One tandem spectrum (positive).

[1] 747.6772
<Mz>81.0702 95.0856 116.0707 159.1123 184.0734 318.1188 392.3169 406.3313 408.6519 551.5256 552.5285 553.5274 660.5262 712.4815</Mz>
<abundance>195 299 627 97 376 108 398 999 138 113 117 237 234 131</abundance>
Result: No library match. No formula scored well. By mass alone: 116.0707 C5H10NO2+, 95.0856 C7H11+, 81.0702 C6H9+. Retention 9.5 min.

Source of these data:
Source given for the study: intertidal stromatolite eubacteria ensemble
Acquired on: Q Exactive
Study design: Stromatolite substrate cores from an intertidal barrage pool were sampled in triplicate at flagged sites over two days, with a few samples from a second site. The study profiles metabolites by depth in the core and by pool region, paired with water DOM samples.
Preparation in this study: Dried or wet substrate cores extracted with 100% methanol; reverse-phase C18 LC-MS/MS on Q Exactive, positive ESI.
This injection: extract: methanol (100%); time: day 2; core depth: top; method: C18 reverse phase, positive ESI, Q Exactive; material: stromatolite substrate core; setting: Lower of pool
Data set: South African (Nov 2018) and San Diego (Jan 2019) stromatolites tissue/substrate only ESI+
